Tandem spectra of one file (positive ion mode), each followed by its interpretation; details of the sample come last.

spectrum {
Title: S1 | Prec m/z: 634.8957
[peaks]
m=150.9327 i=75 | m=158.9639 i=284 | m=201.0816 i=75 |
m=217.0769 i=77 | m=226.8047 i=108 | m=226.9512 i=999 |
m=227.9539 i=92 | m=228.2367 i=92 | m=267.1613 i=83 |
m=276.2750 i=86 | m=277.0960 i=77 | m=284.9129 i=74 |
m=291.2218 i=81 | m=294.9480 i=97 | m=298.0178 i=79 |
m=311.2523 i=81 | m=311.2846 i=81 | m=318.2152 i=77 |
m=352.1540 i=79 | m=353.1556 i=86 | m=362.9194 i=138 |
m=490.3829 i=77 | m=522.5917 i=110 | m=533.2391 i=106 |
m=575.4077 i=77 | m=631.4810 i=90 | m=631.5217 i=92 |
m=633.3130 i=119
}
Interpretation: Likely inorganic or metal-containing ion. A better scan would help confirm this. Elutes at 723 s.

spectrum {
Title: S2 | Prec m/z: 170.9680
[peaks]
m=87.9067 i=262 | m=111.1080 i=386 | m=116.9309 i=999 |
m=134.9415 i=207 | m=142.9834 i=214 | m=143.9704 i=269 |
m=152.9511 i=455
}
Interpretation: Likely inorganic or metal-containing ion. A better scan would help confirm this. Elutes at 120 s.

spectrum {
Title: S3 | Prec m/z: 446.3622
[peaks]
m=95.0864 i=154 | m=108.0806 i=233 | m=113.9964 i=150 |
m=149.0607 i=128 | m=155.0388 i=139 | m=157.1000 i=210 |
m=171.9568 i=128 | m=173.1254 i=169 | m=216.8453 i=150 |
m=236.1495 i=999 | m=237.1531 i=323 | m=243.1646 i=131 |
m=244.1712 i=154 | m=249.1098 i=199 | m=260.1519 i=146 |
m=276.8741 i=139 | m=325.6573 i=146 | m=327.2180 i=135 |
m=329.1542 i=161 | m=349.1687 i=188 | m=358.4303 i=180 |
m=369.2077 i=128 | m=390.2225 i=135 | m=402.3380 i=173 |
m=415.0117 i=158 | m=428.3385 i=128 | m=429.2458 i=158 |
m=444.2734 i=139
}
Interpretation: Ion formula probably C28H48NO3+. Some main peaks are unassigned, so the spectrum may be mixed. Elutes at 369 s.

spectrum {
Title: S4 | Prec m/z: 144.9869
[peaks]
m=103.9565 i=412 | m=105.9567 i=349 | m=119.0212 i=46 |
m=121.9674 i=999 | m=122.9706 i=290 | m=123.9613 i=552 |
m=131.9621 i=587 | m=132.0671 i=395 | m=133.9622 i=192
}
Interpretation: Likely inorganic or metal-containing ion. Elutes at 646 s.

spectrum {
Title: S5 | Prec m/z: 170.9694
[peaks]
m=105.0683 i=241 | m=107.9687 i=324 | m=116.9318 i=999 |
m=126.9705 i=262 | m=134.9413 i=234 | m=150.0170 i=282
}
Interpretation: Likely inorganic or metal-containing ion. A better scan would help confirm this. Elutes at 132 s.

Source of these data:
The study covers: Acropora, Porites
Mass spectrometer: maXis
Extract: 70% methanol
Material: coral or algae tissue disc
Setting: Flint island
Method: maXis qTOF positive mode
Transect sample: C
Project: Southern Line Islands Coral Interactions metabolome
